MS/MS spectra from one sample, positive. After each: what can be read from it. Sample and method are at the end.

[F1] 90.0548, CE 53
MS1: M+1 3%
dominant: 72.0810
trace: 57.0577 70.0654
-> Composition C3H8NO2+; not identified further. Some main peaks are unassigned, so the spectrum may be mixed. Eluted at 987 s.

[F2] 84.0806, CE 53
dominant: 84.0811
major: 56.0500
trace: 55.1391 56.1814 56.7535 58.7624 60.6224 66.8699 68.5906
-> Composition C5H10N+; not identified further. This scan alone may not settle the call. The spectrum may be mixed. Eluted at 993 s.

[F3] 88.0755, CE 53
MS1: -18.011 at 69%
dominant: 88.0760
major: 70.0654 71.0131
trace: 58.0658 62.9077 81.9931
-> Ion C4H10NO+, likely [M+H]+ of C4H9NO; structure open. Eluted at 993 s.

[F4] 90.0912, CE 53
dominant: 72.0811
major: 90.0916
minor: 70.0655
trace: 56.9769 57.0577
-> [M+H]+ of C4H11NO; best candidate, uncertain: Dimethylethanolamine, CN(C)CCO. Class: Organonitrogen compounds. Confidence 0.58. The spectrum may be mixed. Eluted at 1000 s.
Structure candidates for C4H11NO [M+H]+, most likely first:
Dimethylethanolamine, CN(C)CCO 0.58
none of these 0.42
Annotated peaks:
72.0811: C4H10N+
90.0916: C4H12NO+ (precursor)

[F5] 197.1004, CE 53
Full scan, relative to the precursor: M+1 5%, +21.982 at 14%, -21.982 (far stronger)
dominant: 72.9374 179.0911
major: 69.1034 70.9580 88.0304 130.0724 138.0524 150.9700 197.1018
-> Composition C6H14N4NaO2+; not identified further. This scan alone may not settle the call. Some main peaks are unassigned, so the spectrum may be mixed. Eluted at 987 s.

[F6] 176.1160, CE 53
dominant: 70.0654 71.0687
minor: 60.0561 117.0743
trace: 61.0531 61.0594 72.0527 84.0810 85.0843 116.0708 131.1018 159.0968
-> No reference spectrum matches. Formula: undetermined. The spectrum may be mixed. Eluted at 987 s.

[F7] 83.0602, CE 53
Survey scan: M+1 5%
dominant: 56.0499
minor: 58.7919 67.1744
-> Composition C4H7N2+; not identified further. This scan alone may not settle the call. Confidence 0.98. Eluted at 993 s.
Structure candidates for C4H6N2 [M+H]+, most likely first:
Fomepizole, Cc1cn[nH]c1 0.13
1-Methylimidazole, Cn1ccnc1 0.03
none of these 0.84
Annotated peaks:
56.0499: C3H6N+

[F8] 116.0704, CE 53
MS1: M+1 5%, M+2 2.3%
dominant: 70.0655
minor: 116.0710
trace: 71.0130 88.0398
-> Ion C5H10NO2+, likely [M+H]+ of C5H9NO2; structure open. Confidence 0.83. Eluted at 997 s.
Structure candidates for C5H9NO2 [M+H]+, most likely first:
Proline, O=C(O)C1CCCN1 0.20
none of these 0.80
Annotated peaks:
70.0655: C4H8N+
116.0710: C5H10NO2+ (precursor)

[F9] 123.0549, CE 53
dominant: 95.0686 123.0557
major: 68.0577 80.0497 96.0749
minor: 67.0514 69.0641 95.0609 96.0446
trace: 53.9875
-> Composition C6H7N2O+; not identified further. The spectrum may be mixed. Eluted at 991 s.

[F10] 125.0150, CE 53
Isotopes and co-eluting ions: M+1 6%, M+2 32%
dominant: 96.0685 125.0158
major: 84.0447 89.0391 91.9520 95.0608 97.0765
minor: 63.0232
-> Composition C7H6Cl+; not identified further. This scan alone may not settle the call. Eluted at 997 s.

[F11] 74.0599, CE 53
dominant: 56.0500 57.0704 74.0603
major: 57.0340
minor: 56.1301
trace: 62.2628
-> Ion C3H8NO+, likely [M+H]+ of C3H7NO; structure open. Confidence 0.89. The spectrum may be mixed. Eluted at 994 s.
Structure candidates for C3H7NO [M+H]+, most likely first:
Aminoacetone, CC(=O)CN 0.51
none of these 0.49
Annotated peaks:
56.0500: C3H6N+
57.0340: C3H5O+
74.0603: C3H8NO+ (precursor)

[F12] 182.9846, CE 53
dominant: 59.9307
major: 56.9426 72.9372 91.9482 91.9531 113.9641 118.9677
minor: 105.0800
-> Likely inorganic or metal-containing ion. Confidence 0.80. Eluted at 990 s.

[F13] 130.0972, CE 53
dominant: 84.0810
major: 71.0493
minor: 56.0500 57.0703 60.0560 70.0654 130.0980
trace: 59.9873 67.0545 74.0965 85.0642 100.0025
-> Composition C5H12N3O+; not identified further. The spectrum may be mixed. Eluted at 987 s.

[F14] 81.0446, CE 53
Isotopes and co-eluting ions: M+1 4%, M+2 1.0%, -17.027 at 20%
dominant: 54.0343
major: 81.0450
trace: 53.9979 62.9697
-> Ion C4H5N2+, likely [M+H]+ of C4H4N2; structure open. Confidence 0.86. Eluted at 990 s.
Structure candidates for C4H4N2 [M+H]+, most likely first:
Pyrimidine, c1cncnc1 0.30
Pyrazine, c1cnccn1 0.28
Pyridazine, c1ccnnc1 0.10
none of these 0.32
Annotated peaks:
54.0343: C3H4N+
81.0450: C4H5N2+ (precursor)

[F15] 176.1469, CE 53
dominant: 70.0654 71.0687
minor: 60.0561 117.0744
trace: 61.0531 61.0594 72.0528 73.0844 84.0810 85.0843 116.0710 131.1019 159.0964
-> Composition C8H19N2O2+; not identified further. What was isolated is the M+1 isotope of that ion. The spectrum may be mixed. Eluted at 987 s.

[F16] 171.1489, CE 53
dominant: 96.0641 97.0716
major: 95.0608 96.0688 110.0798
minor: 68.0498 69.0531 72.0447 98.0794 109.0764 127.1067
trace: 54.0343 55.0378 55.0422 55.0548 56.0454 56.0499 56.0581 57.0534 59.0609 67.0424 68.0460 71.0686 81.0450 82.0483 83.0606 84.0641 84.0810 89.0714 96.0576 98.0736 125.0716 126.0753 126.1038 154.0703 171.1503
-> Composition C9H19N2O+; not identified further. This scan alone may not settle the call. Some main peaks are unassigned, so the spectrum may be mixed. The spectrum may be mixed. Eluted at 997 s.

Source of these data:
Organism or sample type: Rattus norvegicus
Mass spectrometer: Thermo Q Exactive Orbitrap
Study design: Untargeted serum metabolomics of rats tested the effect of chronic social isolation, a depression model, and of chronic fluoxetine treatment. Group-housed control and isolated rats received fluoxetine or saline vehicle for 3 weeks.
Material: serum
Health: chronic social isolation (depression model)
Time: 3 weeks treatment
Treatment: vehicle (saline)
Run details: group: Chronic social isolation
Title: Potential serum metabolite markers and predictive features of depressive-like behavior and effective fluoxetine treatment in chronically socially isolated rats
